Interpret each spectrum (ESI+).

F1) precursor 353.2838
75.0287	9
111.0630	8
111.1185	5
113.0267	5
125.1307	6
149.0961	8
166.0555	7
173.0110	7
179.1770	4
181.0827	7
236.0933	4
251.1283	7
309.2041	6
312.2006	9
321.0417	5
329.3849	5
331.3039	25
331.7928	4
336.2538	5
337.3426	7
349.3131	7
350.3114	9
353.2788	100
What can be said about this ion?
Losses from the precursor: NH3 to 336.2538. Fragments with one fitting formula: 125.1307 C9H17+. tR 348 s.

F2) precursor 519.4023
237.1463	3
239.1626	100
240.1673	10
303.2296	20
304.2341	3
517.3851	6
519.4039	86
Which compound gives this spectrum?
Ion formula probably C32H55O5+. This scan alone may not settle the call. tR 349 s.

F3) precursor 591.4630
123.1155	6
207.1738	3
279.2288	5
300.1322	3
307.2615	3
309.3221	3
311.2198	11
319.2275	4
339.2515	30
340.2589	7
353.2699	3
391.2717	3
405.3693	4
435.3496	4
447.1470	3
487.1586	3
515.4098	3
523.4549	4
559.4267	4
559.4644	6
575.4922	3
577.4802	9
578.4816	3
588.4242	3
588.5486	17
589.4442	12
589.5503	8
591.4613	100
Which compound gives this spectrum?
Ion formula probably C36H63O6+. This scan alone may not settle the call. tR 349 s.

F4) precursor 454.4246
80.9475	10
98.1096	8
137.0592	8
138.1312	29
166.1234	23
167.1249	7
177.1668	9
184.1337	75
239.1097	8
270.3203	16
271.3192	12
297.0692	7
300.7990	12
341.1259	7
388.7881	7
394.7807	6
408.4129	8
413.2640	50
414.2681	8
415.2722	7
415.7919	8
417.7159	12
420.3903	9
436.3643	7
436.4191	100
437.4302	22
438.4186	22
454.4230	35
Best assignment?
Ion formula probably C28H56NO3+. This scan alone may not settle the call. tR 354 s.

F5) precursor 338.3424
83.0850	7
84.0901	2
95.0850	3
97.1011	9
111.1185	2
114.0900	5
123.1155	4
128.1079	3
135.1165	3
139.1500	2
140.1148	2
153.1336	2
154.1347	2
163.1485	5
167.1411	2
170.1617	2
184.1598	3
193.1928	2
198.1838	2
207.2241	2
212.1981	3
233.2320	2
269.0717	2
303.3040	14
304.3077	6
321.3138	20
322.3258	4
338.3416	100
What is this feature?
Main product ions: 321.3138 C22H41O+, 303.3040 C22H39+, 97.1011 C7H13+. Likely formula C22H43NO ([M+H]+, ion C22H44NO+). tR 355 s.

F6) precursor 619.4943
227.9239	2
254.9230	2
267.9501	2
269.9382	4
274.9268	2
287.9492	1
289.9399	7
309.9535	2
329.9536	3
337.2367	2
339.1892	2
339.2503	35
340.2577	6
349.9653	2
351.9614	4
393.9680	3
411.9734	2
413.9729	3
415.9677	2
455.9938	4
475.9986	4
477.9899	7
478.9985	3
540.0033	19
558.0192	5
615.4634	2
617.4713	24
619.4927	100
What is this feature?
Ion formula probably C38H67O6+. This scan alone may not settle the call. tR 356 s.

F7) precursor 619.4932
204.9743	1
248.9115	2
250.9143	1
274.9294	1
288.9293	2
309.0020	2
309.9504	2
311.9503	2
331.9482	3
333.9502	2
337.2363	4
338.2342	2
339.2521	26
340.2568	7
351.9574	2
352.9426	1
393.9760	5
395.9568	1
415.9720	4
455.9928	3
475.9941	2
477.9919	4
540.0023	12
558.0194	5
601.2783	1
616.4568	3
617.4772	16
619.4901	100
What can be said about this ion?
Ion formula probably C38H67O6+. This scan alone may not settle the call. tR 357 s.

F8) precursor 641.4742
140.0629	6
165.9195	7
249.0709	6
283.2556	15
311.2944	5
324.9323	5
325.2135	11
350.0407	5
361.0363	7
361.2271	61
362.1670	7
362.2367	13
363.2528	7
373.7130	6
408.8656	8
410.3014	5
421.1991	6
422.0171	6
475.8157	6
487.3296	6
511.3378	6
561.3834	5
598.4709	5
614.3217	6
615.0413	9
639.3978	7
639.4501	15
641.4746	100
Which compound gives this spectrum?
Ion formula probably C40H65O6+. This scan alone may not settle the call. tR 359 s.

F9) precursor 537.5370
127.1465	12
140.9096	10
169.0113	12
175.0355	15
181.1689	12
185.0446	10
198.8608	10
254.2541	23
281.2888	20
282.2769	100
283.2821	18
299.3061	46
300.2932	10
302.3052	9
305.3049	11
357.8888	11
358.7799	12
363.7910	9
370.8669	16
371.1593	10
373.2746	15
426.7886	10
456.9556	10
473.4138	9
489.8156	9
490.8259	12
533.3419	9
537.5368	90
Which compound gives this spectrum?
Fragment formulas: 299.3061 C18H39N2O+, 282.2769 C18H36NO+, 127.1465 C9H19+. Ion formula probably C34H69N2O2+. tR 359 s.

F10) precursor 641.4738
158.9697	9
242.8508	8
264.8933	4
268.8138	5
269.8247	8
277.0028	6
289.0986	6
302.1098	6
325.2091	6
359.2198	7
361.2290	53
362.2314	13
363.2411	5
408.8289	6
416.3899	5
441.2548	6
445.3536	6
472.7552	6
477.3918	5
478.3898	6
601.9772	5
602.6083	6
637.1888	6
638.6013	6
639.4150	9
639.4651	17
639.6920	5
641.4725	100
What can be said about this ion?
Ion formula probably C40H65O6+. This scan alone may not settle the call. tR 360 s.

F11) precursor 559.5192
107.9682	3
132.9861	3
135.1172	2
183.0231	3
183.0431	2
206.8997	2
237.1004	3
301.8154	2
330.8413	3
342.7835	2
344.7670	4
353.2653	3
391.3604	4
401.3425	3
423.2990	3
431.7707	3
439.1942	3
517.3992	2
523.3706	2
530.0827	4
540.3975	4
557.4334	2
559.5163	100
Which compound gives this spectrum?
Ion formula probably C34H68N2NaO2+. This ion alone may not settle the call. tR 361 s.

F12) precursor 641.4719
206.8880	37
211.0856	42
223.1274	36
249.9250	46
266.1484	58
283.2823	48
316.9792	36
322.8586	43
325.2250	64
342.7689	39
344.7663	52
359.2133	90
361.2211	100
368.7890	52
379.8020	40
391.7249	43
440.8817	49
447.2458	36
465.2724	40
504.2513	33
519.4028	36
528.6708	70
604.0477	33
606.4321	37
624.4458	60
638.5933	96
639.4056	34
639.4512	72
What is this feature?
Ion formula probably C40H65O6+. This scan alone may not settle the call. tR 361 s.

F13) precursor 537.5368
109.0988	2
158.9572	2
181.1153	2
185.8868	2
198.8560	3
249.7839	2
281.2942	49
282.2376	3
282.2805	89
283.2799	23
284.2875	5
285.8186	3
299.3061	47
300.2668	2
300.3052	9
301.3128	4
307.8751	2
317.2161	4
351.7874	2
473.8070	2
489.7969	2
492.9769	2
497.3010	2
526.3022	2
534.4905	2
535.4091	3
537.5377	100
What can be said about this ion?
[M+H]+ of C34H68N2O2; a weak lead is N-[2-(hexadecanoylamino)ethyl]hexadecanamide, CCCCCCCCCCCCCCCC(=O)NCCNC(=O)CCCCCCCCCCCCCCC or something close to it. This scan alone may not settle the call. tR 362 s.
Possible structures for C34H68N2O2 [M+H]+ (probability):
- N-[2-(hexadecanoylamino)ethyl]hexadecanamide, CCCCCCCCCCCCCCCC(=O)NCCNC(=O)CCCCCCCCCCCCCCC: 0.63
- not listed: 0.37

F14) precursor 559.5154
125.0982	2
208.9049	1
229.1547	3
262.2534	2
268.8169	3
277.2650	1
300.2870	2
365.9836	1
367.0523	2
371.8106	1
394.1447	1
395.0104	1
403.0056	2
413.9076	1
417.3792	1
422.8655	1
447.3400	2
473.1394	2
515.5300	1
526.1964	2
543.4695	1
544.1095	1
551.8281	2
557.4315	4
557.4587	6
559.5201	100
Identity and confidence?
Ion formula probably C34H68N2NaO2+. This ion alone may not settle the call. tR 362 s.

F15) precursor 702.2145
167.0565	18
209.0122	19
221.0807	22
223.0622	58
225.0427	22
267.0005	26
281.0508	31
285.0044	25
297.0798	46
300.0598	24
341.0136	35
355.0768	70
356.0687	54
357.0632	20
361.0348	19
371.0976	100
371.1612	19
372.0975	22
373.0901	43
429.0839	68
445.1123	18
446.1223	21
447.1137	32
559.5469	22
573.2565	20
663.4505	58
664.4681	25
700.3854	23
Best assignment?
Reads as siloxane background ion. This scan alone may not settle the call. tR 363 s.

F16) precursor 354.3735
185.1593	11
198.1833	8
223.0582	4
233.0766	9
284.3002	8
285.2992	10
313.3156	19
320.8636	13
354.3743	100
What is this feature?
Ion formula probably C23H48NO+. This scan alone may not settle the call. tR 370 s.

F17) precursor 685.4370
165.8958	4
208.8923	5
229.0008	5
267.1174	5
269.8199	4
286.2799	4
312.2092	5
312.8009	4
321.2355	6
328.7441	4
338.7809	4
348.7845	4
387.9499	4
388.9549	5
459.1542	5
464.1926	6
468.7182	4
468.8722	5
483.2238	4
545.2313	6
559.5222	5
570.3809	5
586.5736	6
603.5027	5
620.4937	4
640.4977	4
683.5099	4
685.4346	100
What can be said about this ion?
The ion is C42H63NaO4P+. This ion alone may not settle the call. tR 374 s.

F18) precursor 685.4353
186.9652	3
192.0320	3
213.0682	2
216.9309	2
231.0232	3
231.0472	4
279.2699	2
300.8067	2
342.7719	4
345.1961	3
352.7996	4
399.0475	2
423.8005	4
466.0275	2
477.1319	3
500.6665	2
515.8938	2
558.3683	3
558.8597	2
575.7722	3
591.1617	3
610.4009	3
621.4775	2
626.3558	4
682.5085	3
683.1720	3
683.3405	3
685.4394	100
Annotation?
The ion is C42H63NaO4P+. This ion alone may not settle the call. tR 375 s.

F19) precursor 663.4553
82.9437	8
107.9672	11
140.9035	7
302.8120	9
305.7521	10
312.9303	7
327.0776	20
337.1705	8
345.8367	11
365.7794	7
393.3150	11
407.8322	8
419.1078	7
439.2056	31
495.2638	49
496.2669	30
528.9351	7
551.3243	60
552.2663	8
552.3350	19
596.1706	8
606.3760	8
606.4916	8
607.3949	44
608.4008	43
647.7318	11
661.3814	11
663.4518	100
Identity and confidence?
Fragment formulas: 607.3949 C38H56O4P+, 551.3243 C34H48O4P+, 495.2638 C30H40O4P+, 439.2056 C26H32O4P+. Likely formula C42H63O4P ([M+H]+, ion C42H64O4P+). Likely class: Organic phosphoric acids and derivatives. tR 375 s.
Possible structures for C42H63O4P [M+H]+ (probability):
- Tris(2,4-di-tert-butylphenyl)phosphate, CC(C)(C)c1ccc(OP(=O)(Oc2ccc(C(C)(C)C)cc2C(C)(C)C)Oc2ccc(C(C)(C)C)cc2C(C)(C)C)c(C(C)(C)C)c1: 0.23
- CC(C)(C)c1cc(OP(=O)(Oc2ccc(C(C)(C)C)cc2C(C)(C)C)Oc2ccc(C(C)(C)C)cc2C(C)(C)C)cc(C(C)(C)C)c1: 0.05
- tris(2,6-ditert-butylphenyl) phosphate, CC(C)(C)c1cccc(C(C)(C)C)c1OP(=O)(Oc1c(C(C)(C)C)cccc1C(C)(C)C)Oc1c(C(C)(C)C)cccc1C(C)(C)C: 0.04
- tris(2,5-ditert-butylphenyl) phosphate, CC(C)(C)c1ccc(C(C)(C)C)c(OP(=O)(Oc2cc(C(C)(C)C)ccc2C(C)(C)C)Oc2cc(C(C)(C)C)ccc2C(C)(C)C)c1: 0.04
- not listed: 0.64

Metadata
Sample origin: Homo sapiens
Instrument: maXis
Study: DrugMetabolism
Repository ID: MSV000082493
